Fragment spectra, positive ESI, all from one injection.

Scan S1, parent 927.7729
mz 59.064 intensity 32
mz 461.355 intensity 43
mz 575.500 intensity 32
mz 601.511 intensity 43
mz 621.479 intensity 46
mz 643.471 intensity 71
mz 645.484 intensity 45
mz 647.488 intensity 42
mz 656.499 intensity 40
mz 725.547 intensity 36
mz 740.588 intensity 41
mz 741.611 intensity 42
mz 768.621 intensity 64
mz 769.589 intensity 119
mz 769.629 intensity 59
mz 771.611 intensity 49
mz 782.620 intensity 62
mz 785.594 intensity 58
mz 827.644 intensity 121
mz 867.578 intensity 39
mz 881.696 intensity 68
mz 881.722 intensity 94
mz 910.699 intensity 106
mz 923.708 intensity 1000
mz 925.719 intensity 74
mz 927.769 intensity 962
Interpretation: The ion is C57H103N2O7+. This ion alone may not settle the call. tR 9.8 min.

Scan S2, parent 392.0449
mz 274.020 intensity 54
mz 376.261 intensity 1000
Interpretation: Ion formula probably C16H14F3KN3OS+. This ion alone may not settle the call. Some main peaks are unassigned, so the spectrum may be mixed. tR 0.6 min.

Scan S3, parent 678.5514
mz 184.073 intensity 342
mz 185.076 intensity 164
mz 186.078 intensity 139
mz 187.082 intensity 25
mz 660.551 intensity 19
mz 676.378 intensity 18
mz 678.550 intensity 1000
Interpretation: Candidate ion formulas, none certain: C36H77N3O6P+ (71% of fragment height). tR 5.1 min.

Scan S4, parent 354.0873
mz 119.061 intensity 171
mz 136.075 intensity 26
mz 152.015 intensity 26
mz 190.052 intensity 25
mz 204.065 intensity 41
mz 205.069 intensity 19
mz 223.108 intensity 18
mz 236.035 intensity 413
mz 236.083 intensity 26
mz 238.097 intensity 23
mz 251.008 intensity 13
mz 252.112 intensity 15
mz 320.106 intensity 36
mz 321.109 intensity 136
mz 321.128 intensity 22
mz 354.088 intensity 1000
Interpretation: [M+H]+ of C16H14F3N3OS, probably Cc1c(OCC(F)(F)F)ccnc1CSc1nc2ccccc2[nH]1. Likely class: Benzimidazoles. (p = 0.80). tR 0.6 min.
Peaks: m/z 136.075 C8H10NO+; m/z 204.065 C9H12F2NS+; m/z 236.083 C14H10N3O+; m/z 238.097 C14H12N3O+; m/z 321.109 C16H14F3N3O+•; m/z 354.088 C16H15F3N3OS+ (precursor)
Structure candidates for C16H14F3N3OS [M+H]+, most likely first: Cc1c(OCC(F)(F)F)ccnc1CSc1nc2ccccc2[nH]1 (0.80); something else (0.20)

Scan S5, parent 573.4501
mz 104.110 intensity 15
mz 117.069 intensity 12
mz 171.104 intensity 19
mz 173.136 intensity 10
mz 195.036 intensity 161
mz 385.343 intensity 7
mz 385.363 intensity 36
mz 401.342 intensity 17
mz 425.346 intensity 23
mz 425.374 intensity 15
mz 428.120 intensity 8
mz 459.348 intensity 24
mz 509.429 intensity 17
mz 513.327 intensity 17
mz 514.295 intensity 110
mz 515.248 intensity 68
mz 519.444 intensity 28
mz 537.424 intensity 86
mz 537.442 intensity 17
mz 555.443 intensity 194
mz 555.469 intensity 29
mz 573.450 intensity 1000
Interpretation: Ion formula probably C36H61O5+. tR 2.6 min.

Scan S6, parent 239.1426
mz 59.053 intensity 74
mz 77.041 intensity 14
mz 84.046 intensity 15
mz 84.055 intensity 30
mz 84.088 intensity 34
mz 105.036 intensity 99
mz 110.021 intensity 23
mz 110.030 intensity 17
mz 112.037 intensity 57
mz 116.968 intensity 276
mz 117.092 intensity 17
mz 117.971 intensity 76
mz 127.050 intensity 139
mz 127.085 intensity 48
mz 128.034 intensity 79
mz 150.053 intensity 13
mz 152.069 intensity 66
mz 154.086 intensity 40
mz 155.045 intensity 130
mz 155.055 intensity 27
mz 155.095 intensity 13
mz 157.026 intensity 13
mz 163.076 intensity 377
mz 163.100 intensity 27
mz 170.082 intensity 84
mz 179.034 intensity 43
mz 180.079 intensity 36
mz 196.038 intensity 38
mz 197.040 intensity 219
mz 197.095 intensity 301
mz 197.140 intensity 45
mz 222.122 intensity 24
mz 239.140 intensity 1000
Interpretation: Losses from the precursor: C3H6 to 197.095. tR 8.8 min.

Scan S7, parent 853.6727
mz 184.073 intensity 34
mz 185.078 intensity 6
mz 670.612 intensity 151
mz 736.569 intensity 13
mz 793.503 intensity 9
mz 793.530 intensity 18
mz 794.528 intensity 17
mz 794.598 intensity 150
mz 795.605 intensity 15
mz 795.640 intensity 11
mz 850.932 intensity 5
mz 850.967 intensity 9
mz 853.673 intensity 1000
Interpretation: Ion formula probably C47H95N2NaO7P+. This ion alone may not settle the call. tR 7.4 min.

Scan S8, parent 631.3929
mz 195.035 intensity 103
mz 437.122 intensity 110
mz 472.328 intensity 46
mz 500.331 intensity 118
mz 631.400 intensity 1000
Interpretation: Ion formula probably C35H60KO7+. This ion alone may not settle the call. tR 5.0 min.

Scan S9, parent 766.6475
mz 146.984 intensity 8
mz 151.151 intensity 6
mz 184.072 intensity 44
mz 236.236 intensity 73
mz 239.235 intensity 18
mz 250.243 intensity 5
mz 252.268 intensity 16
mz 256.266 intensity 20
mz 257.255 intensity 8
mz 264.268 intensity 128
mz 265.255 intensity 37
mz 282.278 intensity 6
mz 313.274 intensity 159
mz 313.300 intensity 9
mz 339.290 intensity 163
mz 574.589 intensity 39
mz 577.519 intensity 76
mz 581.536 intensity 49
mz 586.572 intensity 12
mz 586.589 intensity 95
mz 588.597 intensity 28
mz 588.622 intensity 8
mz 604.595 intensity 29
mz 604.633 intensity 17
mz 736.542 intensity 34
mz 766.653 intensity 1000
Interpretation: Losses from the precursor: C6H10O5 to 604.595, C6H12O6 to 586.589. tR 7.9 min.

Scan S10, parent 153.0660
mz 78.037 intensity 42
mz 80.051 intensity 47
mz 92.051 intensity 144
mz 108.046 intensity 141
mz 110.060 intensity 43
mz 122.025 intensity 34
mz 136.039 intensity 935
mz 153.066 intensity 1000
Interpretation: Ion formula probably C7H9N2O2+. This spectrum alone may not be enough to confirm it. (p = 0.65). tR 0.4 min.
Peaks: m/z 110.060 C6H8NO+; m/z 136.039 C7H6NO2+; m/z 153.066 C7H9N2O2+ (precursor)
Structure candidates for C7H8N2O2 [M+H]+, most likely first: N1-Methyl-4-pyridone-3-carboxamide, Cn1ccc(=O)c(C(N)=O)c1 (0.10); something else (0.90)

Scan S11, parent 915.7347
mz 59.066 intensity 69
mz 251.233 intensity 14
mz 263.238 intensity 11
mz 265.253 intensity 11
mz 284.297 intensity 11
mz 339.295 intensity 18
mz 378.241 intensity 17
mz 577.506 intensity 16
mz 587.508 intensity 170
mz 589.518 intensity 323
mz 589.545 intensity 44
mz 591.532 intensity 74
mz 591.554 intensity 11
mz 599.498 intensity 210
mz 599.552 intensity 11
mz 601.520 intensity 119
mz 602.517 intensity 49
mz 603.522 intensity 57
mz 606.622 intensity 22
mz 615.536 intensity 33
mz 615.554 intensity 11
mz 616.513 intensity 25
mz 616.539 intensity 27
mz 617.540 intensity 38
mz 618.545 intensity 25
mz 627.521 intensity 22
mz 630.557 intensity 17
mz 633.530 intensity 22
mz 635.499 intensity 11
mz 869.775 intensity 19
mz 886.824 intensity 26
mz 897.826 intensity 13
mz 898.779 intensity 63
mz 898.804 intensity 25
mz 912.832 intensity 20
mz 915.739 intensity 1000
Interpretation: Ion formula probably C58H100NaO6+. tR 10.3 min.
Peaks: m/z 587.508 C38H67O4+; m/z 599.498 C37H68NaO4+; m/z 915.739 C58H100NaO6+ (precursor)

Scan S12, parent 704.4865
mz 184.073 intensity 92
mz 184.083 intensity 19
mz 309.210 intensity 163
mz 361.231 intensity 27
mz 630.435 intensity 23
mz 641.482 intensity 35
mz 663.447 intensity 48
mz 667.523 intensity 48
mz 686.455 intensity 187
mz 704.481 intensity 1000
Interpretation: Candidate ion formulas, none certain: C44H66NO6+ (83% of fragment height). tR 3.2 min.

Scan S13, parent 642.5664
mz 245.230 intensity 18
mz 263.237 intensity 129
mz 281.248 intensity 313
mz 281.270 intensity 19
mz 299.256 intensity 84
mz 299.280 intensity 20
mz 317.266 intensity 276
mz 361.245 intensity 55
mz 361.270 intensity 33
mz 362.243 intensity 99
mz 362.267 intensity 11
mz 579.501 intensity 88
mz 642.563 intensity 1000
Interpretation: Ion formula probably C38H76NO6+. (p = 0.62). tR 3.0 min.
Peaks: m/z 263.237 C18H31O+; m/z 281.248 C18H33O2+; m/z 579.501 C36H67O5+; m/z 642.563 C38H76NO6+ (precursor)
Structure candidates for C38H72O6 [M+NH4]+, most likely first: 4,7-di(decanoyloxy)octyl decanoate, CCCCCCCCCC(=O)OCCCC(CCC(C)OC(=O)CCCCCCCCC)OC(=O)CCCCCCCCC (0.07); octyl 9,10-di(hexanoyloxy)octadecanoate, CCCCCCCCOC(=O)CCCCCCCC(OC(=O)CCCCC)C(CCCCCCCC)OC(=O)CCCCC (0.04); something else (0.89)

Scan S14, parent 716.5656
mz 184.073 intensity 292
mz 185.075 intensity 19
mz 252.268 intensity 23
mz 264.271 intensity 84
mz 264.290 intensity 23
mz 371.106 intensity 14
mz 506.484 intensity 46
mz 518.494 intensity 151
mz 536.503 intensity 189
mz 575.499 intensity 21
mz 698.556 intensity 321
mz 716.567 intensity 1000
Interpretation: Losses from the precursor: H2O to 698.556, C6H12O6 to 536.503. tR 5.9 min.

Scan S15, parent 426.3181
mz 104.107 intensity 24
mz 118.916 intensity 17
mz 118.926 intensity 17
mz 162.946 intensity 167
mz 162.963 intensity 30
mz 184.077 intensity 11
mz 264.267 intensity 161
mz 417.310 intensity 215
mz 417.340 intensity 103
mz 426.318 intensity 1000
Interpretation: Losses from the precursor: C6H10O5 to 264.267. By mass alone: 104.107 C5H14NO+. tR 7.7 min.

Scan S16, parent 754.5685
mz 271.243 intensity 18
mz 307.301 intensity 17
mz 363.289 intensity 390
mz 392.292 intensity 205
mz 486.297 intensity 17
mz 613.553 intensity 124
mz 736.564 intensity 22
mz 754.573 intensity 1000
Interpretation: Tentatively the lipid PE O-38:4 (C43H80NO7P, [M+H]+). (p = 0.60). tR 7.5 min.
Peaks: m/z 271.243 C20H31+; m/z 307.301 C21H39O+; m/z 363.289 C23H39O3+; m/z 392.292 C20H43NO4P+; m/z 486.297 C25H45NO6P+; m/z 613.553 C41H73O3+; m/z 736.564 C43H79NO6P+; m/z 754.573 C43H81NO7P+ (precursor)

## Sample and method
Species named by the depositors: Homo sapiens/Rattus norvegicus
Sample metadata: method: QTOF positive mode
Dataset: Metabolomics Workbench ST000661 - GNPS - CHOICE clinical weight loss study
